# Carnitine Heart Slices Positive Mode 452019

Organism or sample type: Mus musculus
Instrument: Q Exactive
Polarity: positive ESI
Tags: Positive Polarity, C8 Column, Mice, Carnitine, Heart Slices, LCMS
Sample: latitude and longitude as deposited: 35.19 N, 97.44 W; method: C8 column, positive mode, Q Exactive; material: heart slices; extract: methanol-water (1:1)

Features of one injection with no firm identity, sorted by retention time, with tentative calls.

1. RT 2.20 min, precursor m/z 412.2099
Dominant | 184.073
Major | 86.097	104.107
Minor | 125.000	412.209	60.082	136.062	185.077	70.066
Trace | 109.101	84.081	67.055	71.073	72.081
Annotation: A weak lead: LPC 9:1;O, C17H34NO8P, [M+H]+.
Fragment ions: 412.209 precursor | 184.073 C5H15NO4P+ | 136.062 C4H10NO4+ | 125.000 C2H6O4P+ | 104.107 C5H14NO+ | 86.097 C5H12N+ | 70.066 C4H8N+ | 60.082 C3H10N+

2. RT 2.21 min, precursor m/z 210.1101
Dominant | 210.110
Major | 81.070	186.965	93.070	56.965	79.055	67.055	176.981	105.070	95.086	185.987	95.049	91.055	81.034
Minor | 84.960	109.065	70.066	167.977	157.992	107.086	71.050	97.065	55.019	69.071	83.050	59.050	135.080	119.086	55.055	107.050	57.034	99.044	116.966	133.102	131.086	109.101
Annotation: C9H17NNaO3+; most likely C9H17NO3 as [M+Na]+. No structure assigned. Another ion of the same compound would help confirm this.
Fragment ions: 210.110 precursor | 135.080 C9H11O+ | 119.086 C9H11+ | 109.101 C8H13+ | 109.065 C7H9O+ | 107.086 C8H11+ | 107.050 C7H7O+ | 105.070 C8H9+ | 99.044 C5H7O2+ | 97.065 C6H9O+ | 95.086 C7H11+ | 95.049 C6H7O+ | 93.070 C7H9+ | 91.055 C7H7+ | 83.050 C5H7O+ | 81.070 C6H9+ | 81.034 C5H5O+ | 79.055 C6H7+ | 71.050 C4H7O+ | 70.066 C4H8N+ | 69.071 C5H9+ | 67.055 C5H7+ | 59.050 C3H7O+ | 57.034 C3H5O+ | 55.055 C4H7+ | 55.019 C3H3O+

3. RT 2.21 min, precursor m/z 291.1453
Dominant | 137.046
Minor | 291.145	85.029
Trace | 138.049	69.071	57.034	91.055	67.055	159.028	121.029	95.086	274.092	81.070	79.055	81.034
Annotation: Best ion formula, uncertain: C14H19N4O3+. The call may need more than this one scan.
Fragment ions: 291.145 precursor | 137.046 C5H5N4O+ | 85.029 C4H5O2+
Chance of each structure for C14H18N4O3 [M+H]+: N=C(N)NCC(O)CC(=O)NC(=O)C=Cc1ccccc1 (in silico) 11% | none of these 89%
